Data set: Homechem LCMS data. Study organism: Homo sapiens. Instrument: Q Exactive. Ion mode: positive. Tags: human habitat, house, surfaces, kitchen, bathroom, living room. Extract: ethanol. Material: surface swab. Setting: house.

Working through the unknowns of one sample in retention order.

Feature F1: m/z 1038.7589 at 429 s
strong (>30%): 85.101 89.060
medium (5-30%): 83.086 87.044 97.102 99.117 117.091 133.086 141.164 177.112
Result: Tentative composition C51H108NO19+.
Chance of each structure for C51H104O19 [M+NH4]+: CCCCCCCCCCCCCCCOCCOCCOCCOCCOCCOCCOCCOCCOCCOCCOCCOCCOCCOCCOCCOCCOCCOCCO: 0.19; CCCCCCCCCCCCCOCC(C)OCC(C)OCCOCCOCCOCCOCCOCCOCCOCCOCCOCCOCCOCCOCCOCCOCCOCCO (in silico): 0.03; CCCCCCCCCCCCCOCCOCCOCCOCCOCCOCCOCCOCCOCCOCCOCCOCCOCCOCCOCCOCCOCCOCCOCC (in silico): 0.03; none of these: 0.75
Annotated peaks: 177.112 C8H17O4+; 141.164 C10H21+; 133.086 C6H13O3+; 117.091 C6H13O2+; 99.117 C7H15+; 97.102 C7H13+; 89.060 C4H9O2+; 87.044 C4H7O2+; 85.101 C6H13+; 83.086 C6H11+

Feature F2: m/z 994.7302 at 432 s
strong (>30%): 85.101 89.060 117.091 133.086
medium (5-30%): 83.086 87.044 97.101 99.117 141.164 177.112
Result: Likely formula C49H100O18 ([M+NH4]+, ion C49H104NO18+).
Chance of each structure for C49H100O18 [M+NH4]+: CCCCCCCCCCCCCCCOCCOCCOCCOCCOCCOCCOCCOCCOCCOCCOCCOCCOCCOCCOCCOCCOCCO: 0.44; none of these: 0.56
Annotated peaks: 177.112 C8H17O4+; 141.164 C10H21+; 133.086 C6H13O3+; 117.091 C6H13O2+; 99.117 C7H15+; 97.101 C7H13+; 89.060 C4H9O2+; 87.044 C4H7O2+; 85.101 C6H13+; 83.086 C6H11+

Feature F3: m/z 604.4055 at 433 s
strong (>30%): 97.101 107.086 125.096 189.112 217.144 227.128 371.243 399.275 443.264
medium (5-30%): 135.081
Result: Likely formula C31H54O10 ([M+NH4]+, ion C31H58NO10+).
Annotated peaks: 443.264 C23H39O8+; 399.275 C22H39O6+; 371.243 C20H35O6+; 227.128 C12H19O4+; 217.144 C11H21O4+; 189.112 C9H17O4+; 135.081 C9H11O+; 125.096 C8H13O+; 107.086 C8H11+; 97.101 C7H13+

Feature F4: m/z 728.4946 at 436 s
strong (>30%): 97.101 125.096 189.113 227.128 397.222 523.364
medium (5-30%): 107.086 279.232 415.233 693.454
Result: Tentative composition C39H70NO11+.
Annotated peaks: 523.364 C30H51O7+; 415.233 C21H35O8+; 397.222 C21H33O7+; 279.232 C18H31O2+; 227.128 C12H19O4+; 189.113 C9H17O4+; 125.096 C8H13O+; 107.086 C8H11+; 97.101 C7H13+

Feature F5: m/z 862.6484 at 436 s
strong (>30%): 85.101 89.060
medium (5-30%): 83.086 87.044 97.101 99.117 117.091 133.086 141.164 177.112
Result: Likely formula C43H88O15 ([M+NH4]+, ion C43H92NO15+).
Chance of each structure for C43H88O15 [M+NH4]+: CCCCCCCCCCOCC(C)OCC(C)OCC(C)OCC(C)OCC(C)OCCOCCOCCOCCOCCOCCOCCOCCOCCO (in silico): 0.22; none of these: 0.78
Annotated peaks: 177.112 C8H17O4+; 141.164 C10H21+; 133.086 C6H13O3+; 117.091 C6H13O2+; 99.117 C7H15+; 97.101 C7H13+; 89.060 C4H9O2+; 87.044 C4H7O2+; 85.101 C6H13+; 83.086 C6H11+

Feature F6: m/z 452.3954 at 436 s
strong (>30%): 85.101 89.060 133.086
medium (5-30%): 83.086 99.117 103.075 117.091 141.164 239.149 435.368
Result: [M+NH4]+ of C24H50O6; a weak lead is CCCCCCCCCCCCCCOCCOCCOCCOCCOCCO or something close to it. Likely class: Organooxygen compounds.
Chance of each structure for C24H50O6 [M+NH4]+: CCCCCCCCCCCCCCOCCOCCOCCOCCOCCO: 0.68; none of these: 0.32
Annotated peaks: 435.368 C24H51O6+ (NH3 lost); 239.149 C10H23O6+; 141.164 C10H21+; 117.091 C6H13O2+; 103.075 C5H11O2+; 99.117 C7H15+; 85.101 C6H13+; 83.086 C6H11+

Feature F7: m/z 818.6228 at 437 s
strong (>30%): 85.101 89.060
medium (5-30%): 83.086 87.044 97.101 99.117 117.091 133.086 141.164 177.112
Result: Likely formula C41H84O14 ([M+NH4]+, ion C41H88NO14+).
Chance of each structure for C41H84O14 [M+NH4]+: CCCCCCCCCCOCC(C)OCC(C)OCC(C)OCC(C)OCC(C)OCCOCCOCCOCCOCCOCCOCCOCCO (in silico): 0.21; none of these: 0.79
Annotated peaks: 177.112 C8H17O4+; 141.164 C10H21+; 133.086 C6H13O3+; 117.091 C6H13O2+; 99.117 C7H15+; 97.101 C7H13+; 89.060 C4H9O2+; 87.044 C4H7O2+; 85.101 C6H13+; 83.086 C6H11+

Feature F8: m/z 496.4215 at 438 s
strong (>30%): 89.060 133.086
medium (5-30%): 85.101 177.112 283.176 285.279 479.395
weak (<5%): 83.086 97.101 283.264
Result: [M+NH4]+ of C26H54O7; a weak lead is 3,6,9,12,15,18-Hexaoxadotriacontan-1-ol, CCCCCCCCCCCCCCOCCOCCOCCOCCOCCOCCO or something close to it.
Chance of each structure for C26H54O7 [M+NH4]+: 3,6,9,12,15,18-Hexaoxadotriacontan-1-ol, CCCCCCCCCCCCCCOCCOCCOCCOCCOCCOCCO: 0.59; none of these: 0.41
Annotated peaks: 479.395 C26H55O7+ (NH3 lost); 283.176 C12H27O7+; 85.101 C6H13+

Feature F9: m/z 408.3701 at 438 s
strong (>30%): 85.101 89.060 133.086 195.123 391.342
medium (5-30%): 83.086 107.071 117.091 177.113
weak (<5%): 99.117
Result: [M+NH4]+ of C22H46O5; a weak lead is 2-[2-[2-(2-tetradecoxyethoxy)ethoxy]ethoxy]ethanol, CCCCCCCCCCCCCCOCCOCCOCCOCCO or something close to it.
Chance of each structure for C22H46O5 [M+NH4]+: CCCCCCCCCCOCC(C)OCC(C)OCC(C)OCC(C)O: 0.25; 2-[2-[2-(2-tetradecoxyethoxy)ethoxy]ethoxy]ethanol, CCCCCCCCCCCCCCOCCOCCOCCOCCO: 0.14; 1-[2-[2-[2-(2-butoxyethoxy)ethoxy]ethoxy]ethoxy]decane, CCCCCCCCCCOCCOCCOCCOCCOCCCC: 0.10; none of these: 0.51
Annotated peaks: 391.342 C22H47O5+ (NH3 lost); 195.123 C8H19O5+; 117.091 C6H13O2+; 107.071 C4H11O3+; 99.117 C7H15+; 85.101 C6H13+; 83.086 C6H11+

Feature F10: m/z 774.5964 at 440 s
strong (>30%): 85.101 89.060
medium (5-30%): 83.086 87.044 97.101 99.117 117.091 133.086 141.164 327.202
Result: Likely formula C39H80O13 ([M+NH4]+, ion C39H84NO13+).
Chance of each structure for C39H80O13 [M+NH4]+: CCCCCCCCCCOCC(C)OCC(C)OCC(C)OCC(C)OCC(C)OCCOCCOCCOCCOCCOCCOCCO (in silico): 0.22; none of these: 0.78
Annotated peaks: 327.202 C14H31O8+; 141.164 C10H21+; 133.086 C6H13O3+; 117.091 C6H13O2+; 99.117 C7H15+; 97.101 C7H13+; 89.060 C4H9O2+; 87.044 C4H7O2+; 85.101 C6H13+; 83.086 C6H11+

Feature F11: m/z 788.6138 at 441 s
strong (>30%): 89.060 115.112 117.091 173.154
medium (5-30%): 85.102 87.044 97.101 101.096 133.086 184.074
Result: Likely formula C40H82O13 ([M+NH4]+, ion C40H86NO13+). A better scan would help confirm this.
Chance of each structure for C40H82O13 [M+NH4]+: CCCCCCCCCCCCCCCCOCCOCCOCCOCCOCCOCCOCCOCCOCCOCCOCCOCCO: 0.31; CCCCCCCCC(CCCCCC)COCCOCCOCCOCCOCCOCCOCCOCCOCCOCCOCCOCCO: 0.04; CCCCCCCCCCCCC(CC)COCCOCCOCCOCCOCCOCCOCCOCCOCCOCCOCCOCCO: 0.03; none of these: 0.62
Annotated peaks: 184.074 C9H12O4+•; 173.154 C10H21O2+; 133.086 C6H13O3+; 117.091 C6H13O2+; 115.112 C7H15O+; 101.096 C6H13O+; 97.101 C7H13+; 89.060 C4H9O2+; 87.044 C4H7O2+; 85.102 C6H13+

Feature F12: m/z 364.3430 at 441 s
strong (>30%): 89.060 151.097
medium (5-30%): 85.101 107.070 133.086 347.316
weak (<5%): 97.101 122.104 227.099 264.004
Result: [M+NH4]+ of C20H42O4; a weak lead is 2-[2-(2-tetradecoxyethoxy)ethoxy]ethanol, CCCCCCCCCCCCCCOCCOCCOCCO or something close to it. Likely class: Organooxygen compounds.
Chance of each structure for C20H42O4 [M+NH4]+: 2-[2-(2-tetradecoxyethoxy)ethoxy]ethanol, CCCCCCCCCCCCCCOCCOCCOCCO: 0.61; none of these: 0.39
Annotated peaks: 347.316 C20H43O4+ (NH3 lost); 151.097 C6H15O4+; 107.070 C4H11O3+; 85.101 C6H13+

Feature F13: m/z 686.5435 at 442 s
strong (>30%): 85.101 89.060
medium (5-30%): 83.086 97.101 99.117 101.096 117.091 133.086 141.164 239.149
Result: [M+NH4]+ of C35H72O11; a weak lead is CCCCCCCCCCCCCCCOCCOCCOCCOCCOCCOCCOCCOCCOCCOCCO or something close to it.
Chance of each structure for C35H72O11 [M+NH4]+: CCCCCCCCCCCCCCCOCCOCCOCCOCCOCCOCCOCCOCCOCCOCCO: 0.55; none of these: 0.45
Annotated peaks: 239.149 C10H23O6+; 141.164 C10H21+; 133.086 C6H13O3+; 117.091 C6H13O2+; 101.096 C6H13O+; 99.117 C7H15+; 97.101 C7H13+; 89.060 C4H9O2+; 85.101 C6H13+; 83.086 C6H11+

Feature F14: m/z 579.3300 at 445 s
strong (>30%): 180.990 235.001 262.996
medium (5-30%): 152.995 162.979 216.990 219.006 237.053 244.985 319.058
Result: Tentative composition C28H52O10P+.
Annotated peaks: 262.996 C8H8O8P+; 244.985 C8H6O7P+; 237.053 C8H14O6P+; 235.001 C7H8O7P+; 219.006 C7H8O6P+; 216.990 C7H6O6P+; 180.990 C4H6O6P+; 162.979 C4H4O5P+; 152.995 C3H6O5P+

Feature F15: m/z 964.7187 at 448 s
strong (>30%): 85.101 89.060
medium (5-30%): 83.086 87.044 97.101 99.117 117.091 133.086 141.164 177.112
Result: Likely formula C48H98O17 ([M+NH4]+, ion C48H102NO17+).
Chance of each structure for C48H98O17 [M+NH4]+: CCCCCCCCCCOCC(C)OCC(C)OCC(C)OCC(C)OCC(C)OCC(C)OCCOCCOCCOCCOCCOCCOCCOCCOCCOCCO (in silico): 0.19; none of these: 0.81
Annotated peaks: 177.112 C8H17O4+; 141.164 C10H21+; 133.086 C6H13O3+; 117.091 C6H13O2+; 99.117 C7H15+; 97.101 C7H13+; 89.060 C4H9O2+; 87.044 C4H7O2+; 85.101 C6H13+; 83.086 C6H11+

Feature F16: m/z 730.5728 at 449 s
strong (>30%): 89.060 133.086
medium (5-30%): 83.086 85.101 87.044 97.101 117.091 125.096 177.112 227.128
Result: [M+NH4]+ of C37H76O12; a weak lead is CCCCCCCCCCCCCCCOCCOCCOCCOCCOCCOCCOCCOCCOCCOCCOCCO or something close to it.
Chance of each structure for C37H76O12 [M+NH4]+: CCCCCCCCCCCCCCCOCCOCCOCCOCCOCCOCCOCCOCCOCCOCCOCCO: 0.41; none of these: 0.59
Annotated peaks: 227.128 C12H19O4+; 177.112 C8H17O4+; 133.086 C6H13O3+; 125.096 C8H13O+; 117.091 C6H13O2+; 97.101 C7H13+; 89.060 C4H9O2+; 87.044 C4H7O2+; 85.101 C6H13+; 83.086 C6H11+

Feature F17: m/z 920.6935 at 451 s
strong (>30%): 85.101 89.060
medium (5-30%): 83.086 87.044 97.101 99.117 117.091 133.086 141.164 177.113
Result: Tentative composition C46H98NO16+.
Chance of each structure for C46H94O16 [M+NH4]+: CCCCCCCCCCOCC(C)OCC(C)OCC(C)OCC(C)OCC(C)OCC(C)OCCOCCOCCOCCOCCOCCOCCOCCOCCO (in silico): 0.16; none of these: 0.84
Annotated peaks: 177.113 C8H17O4+; 141.164 C10H21+; 133.086 C6H13O3+; 117.091 C6H13O2+; 99.117 C7H15+; 97.101 C7H13+; 89.060 C4H9O2+; 87.044 C4H7O2+; 85.101 C6H13+; 83.086 C6H11+

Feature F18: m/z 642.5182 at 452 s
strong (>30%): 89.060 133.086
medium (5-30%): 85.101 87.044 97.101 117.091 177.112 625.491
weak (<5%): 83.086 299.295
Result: [M+NH4]+ of C33H68O10; a weak lead is CCCCCCCCCCCCCCCOCCOCCOCCOCCOCCOCCOCCOCCOCCO or something close to it.
Chance of each structure for C33H68O10 [M+NH4]+: CCCCCCCCCCCCCCCOCCOCCOCCOCCOCCOCCOCCOCCOCCO: 0.52; none of these: 0.48
Annotated peaks: 625.491 C33H69O10+ (NH3 lost); 177.112 C8H17O4+; 133.086 C6H13O3+; 117.091 C6H13O2+; 97.101 C7H13+; 89.060 C4H9O2+; 87.044 C4H7O2+; 85.101 C6H13+; 83.086 C6H11+

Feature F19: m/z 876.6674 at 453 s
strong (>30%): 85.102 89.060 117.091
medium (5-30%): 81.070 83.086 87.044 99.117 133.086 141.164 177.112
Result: Likely formula C44H90O15 ([M+NH4]+, ion C44H94NO15+).
Chance of each structure for C44H90O15 [M+NH4]+: CCCCCCCCCCOCC(C)OCC(C)OCC(C)OCC(C)OCC(C)OCC(C)OCCOCCOCCOCCOCCOCCOCCOCCO (in silico): 0.19; none of these: 0.81
Annotated peaks: 177.112 C8H17O4+; 141.164 C10H21+; 133.086 C6H13O3+; 117.091 C6H13O2+; 99.117 C7H15+; 89.060 C4H9O2+; 87.044 C4H7O2+; 85.102 C6H13+; 83.086 C6H11+; 81.070 C6H9+

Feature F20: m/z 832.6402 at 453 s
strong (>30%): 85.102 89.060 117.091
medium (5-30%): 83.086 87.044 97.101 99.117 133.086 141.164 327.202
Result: Likely formula C42H86O14 ([M+NH4]+, ion C42H90NO14+). A better scan would help confirm this.
Annotated peaks: 327.202 C14H31O8+; 141.164 C10H21+; 133.086 C6H13O3+; 117.091 C6H13O2+; 99.117 C7H15+; 97.101 C7H13+; 89.060 C4H9O2+; 87.044 C4H7O2+; 85.102 C6H13+; 83.086 C6H11+

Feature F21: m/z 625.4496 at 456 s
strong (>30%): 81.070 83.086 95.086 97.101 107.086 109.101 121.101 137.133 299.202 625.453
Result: Candidate ion formulas, none certain: C39H61O6+ (100% of fragment height). Top candidate: [M+H]+ of C39H60O6. If C39H61O6+: fragments: 299.202 C20H27O2+, 137.133 C10H17+, 121.101 C9H13+, 109.101 C8H13+, 107.086 C8H11+, 97.101 C7H13+, 95.086 C7H11+, 83.086 C6H11+, 81.070 C6H9+. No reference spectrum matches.

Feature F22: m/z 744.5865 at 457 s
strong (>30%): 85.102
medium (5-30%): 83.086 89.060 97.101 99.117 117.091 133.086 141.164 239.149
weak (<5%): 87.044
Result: Tentative composition C38H82NO12+.
Chance of each structure for C38H78O12 [M+NH4]+: CCCCCCCCCCOCC(C)OCC(C)OCC(C)OCC(C)OCC(C)OCC(C)OCCOCCOCCOCCOCCO (in silico): 0.18; none of these: 0.82
Annotated peaks: 239.149 C10H23O6+; 141.164 C10H21+; 133.086 C6H13O3+; 117.091 C6H13O2+; 99.117 C7H15+; 97.101 C7H13+; 89.060 C4H9O2+; 87.044 C4H7O2+; 85.102 C6H13+; 83.086 C6H11+

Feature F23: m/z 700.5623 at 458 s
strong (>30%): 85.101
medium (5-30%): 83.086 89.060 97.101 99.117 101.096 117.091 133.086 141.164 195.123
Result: Likely formula C36H74O11 ([M+NH4]+, ion C36H78NO11+).
Chance of each structure for C36H74O11 [M+NH4]+: CCCCCCCCCCOCC(C)OCC(C)OCC(C)OCC(C)OCC(C)OCC(C)OCCOCCOCCOCCO (in silico): 0.19; none of these: 0.81
Annotated peaks: 195.123 C8H19O5+; 141.164 C10H21+; 133.086 C6H13O3+; 117.091 C6H13O2+; 101.096 C6H13O+; 99.117 C7H15+; 97.101 C7H13+; 89.060 C4H9O2+; 85.101 C6H13+; 83.086 C6H11+

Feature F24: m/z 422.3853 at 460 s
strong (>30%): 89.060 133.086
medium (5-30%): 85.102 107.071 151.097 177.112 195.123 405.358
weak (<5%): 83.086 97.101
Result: [M+NH4]+ of C23H48O5; a weak lead is 2-[2-[2-(2-pentadecoxyethoxy)ethoxy]ethoxy]ethanol, CCCCCCCCCCCCCCCOCCOCCOCCOCCO or something close to it.
Chance of each structure for C23H48O5 [M+NH4]+: 2-[2-[2-(2-pentadecoxyethoxy)ethoxy]ethoxy]ethanol, CCCCCCCCCCCCCCCOCCOCCOCCOCCO: 0.52; none of these: 0.48
Annotated peaks: 405.358 C23H49O5+ (NH3 lost); 195.123 C8H19O5+; 151.097 C6H15O4+; 107.071 C4H11O3+; 85.102 C6H13+

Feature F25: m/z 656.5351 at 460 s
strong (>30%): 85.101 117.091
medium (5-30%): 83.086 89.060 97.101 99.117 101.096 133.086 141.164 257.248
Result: Likely formula C34H70O10 ([M+NH4]+, ion C34H74NO10+).
Chance of each structure for C34H70O10 [M+NH4]+: CCCCCCCCCCOCC(C)OCC(C)OCC(C)OCC(C)OCC(C)OCC(C)OCCOCCOCCO (in silico): 0.21; none of these: 0.79
Annotated peaks: 257.248 C16H33O2+; 141.164 C10H21+; 117.091 C6H13O2+; 101.096 C6H13O+; 99.117 C7H15+; 97.101 C7H13+; 85.101 C6H13+; 83.086 C6H11+

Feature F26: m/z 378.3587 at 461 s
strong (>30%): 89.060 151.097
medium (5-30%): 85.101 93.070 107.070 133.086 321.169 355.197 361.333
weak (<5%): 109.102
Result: [M+NH4]+ of C21H44O4; a weak lead is 2-[2-(2-pentadecoxyethoxy)ethoxy]ethanol, CCCCCCCCCCCCCCCOCCOCCOCCO or something close to it.
Chance of each structure for C21H44O4 [M+NH4]+: 2-[2-(2-pentadecoxyethoxy)ethoxy]ethanol, CCCCCCCCCCCCCCCOCCOCCOCCO: 0.66; none of these: 0.34
Annotated peaks: 361.333 C21H45O4+ (NH3 lost); 151.097 C6H15O4+; 109.102 C8H13+; 107.070 C4H11O3+; 93.070 C7H9+; 85.101 C6H13+

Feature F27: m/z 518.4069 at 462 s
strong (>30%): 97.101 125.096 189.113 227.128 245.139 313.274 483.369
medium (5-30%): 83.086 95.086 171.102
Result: Tentative composition C28H56NO7+.
Annotated peaks: 483.369 C28H51O6+ (H2O + NH3 lost); 313.274 C19H37O3+; 245.139 C12H21O5+; 227.128 C12H19O4+; 189.113 C9H17O4+; 171.102 C9H15O3+; 125.096 C8H13O+; 97.101 C7H13+; 95.086 C7H11+; 83.086 C6H11+

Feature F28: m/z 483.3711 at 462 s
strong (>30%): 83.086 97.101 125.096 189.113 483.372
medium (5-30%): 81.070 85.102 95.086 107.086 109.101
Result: By mass alone: 125.096 C8H13O+, 109.101 C8H13+, 107.086 C8H11+, 97.101 C7H13+, 95.086 C7H11+, 85.102 C6H13+, 83.086 C6H11+, 81.070 C6H9+. No formula scored well. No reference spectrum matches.

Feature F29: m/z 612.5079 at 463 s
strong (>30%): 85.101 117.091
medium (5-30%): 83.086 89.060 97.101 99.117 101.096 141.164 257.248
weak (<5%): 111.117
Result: Likely formula C32H66O9 ([M+NH4]+, ion C32H70NO9+).
Chance of each structure for C32H66O9 [M+NH4]+: CCCCCCCCCCOCC(C)OCC(C)OCC(C)OCC(C)OCC(C)OCC(C)OCCOCCO (in silico): 0.20; none of these: 0.80
Annotated peaks: 257.248 C16H33O2+; 141.164 C10H21+; 117.091 C6H13O2+; 111.117 C8H15+; 101.096 C6H13O+; 99.117 C7H15+; 97.101 C7H13+; 85.101 C6H13+; 83.086 C6H11+

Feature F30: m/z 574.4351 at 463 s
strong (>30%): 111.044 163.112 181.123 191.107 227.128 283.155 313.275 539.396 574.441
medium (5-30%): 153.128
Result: By mass alone: 163.112 C11H15O+, 153.128 C10H17O+, 111.044 C6H7O2+. No formula scored well. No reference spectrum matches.

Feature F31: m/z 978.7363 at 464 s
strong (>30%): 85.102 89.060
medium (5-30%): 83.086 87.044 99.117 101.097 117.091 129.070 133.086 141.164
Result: By mass alone: 141.164 C10H21+, 133.086 C6H13O3+, 129.070 C10H9+, 117.091 C6H13O2+, 101.097 C6H13O+, 99.117 C7H15+, 89.060 C4H9O2+, 87.044 C4H7O2+, 85.102 C6H13+, 83.086 C6H11+. Commonly read as 133.086 (polyethylene glycol unit), 89.060 (polyethylene glycol unit), though other structures fit. No formula scored well. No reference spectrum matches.

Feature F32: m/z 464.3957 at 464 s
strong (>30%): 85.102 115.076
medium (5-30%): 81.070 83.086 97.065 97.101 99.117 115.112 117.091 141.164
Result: Tentative composition C25H54NO6+. A better scan would help confirm this.
Annotated peaks: 141.164 C10H21+; 117.091 C6H13O2+; 115.112 C7H15O+; 115.076 C6H11O2+; 99.117 C7H15+; 97.101 C7H13+; 97.065 C6H9O+; 85.102 C6H13+; 83.086 C6H11+; 81.070 C6H9+

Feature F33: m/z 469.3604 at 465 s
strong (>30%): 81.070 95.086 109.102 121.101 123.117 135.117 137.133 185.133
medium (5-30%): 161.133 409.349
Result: By mass alone: 161.133 C12H17+, 137.133 C10H17+, 135.117 C10H15+, 123.117 C9H15+, 121.101 C9H13+, 109.102 C8H13+, 95.086 C7H11+, 81.070 C6H9+. No formula scored well. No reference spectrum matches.

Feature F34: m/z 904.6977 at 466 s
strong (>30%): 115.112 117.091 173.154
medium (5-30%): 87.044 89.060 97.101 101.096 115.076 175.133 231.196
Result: Tentative composition C46H98NO15+.
Chance of each structure for C46H94O15 [M+NH4]+: CCCCOCC(C)OCC(C)OCC(C)OCC(C)OCC(C)OCC(C)OCC(C)OCC(C)OCC(C)OCC(C)OCC(C)OCC(C)OCC(C)OCC(C)O: 0.43; CCCCOC(C)COC(C)COC(C)COC(C)COC(C)COC(C)COC(C)COC(C)COC(C)COC(C)COC(C)COC(C)COC(C)COC(C)CO: 0.09; none of these: 0.48
Annotated peaks: 231.196 C13H27O3+; 175.133 C9H19O3+; 173.154 C10H21O2+; 117.091 C6H13O2+; 115.112 C7H15O+; 115.076 C6H11O2+; 101.096 C6H13O+; 97.101 C7H13+; 89.060 C4H9O2+; 87.044 C4H7O2+
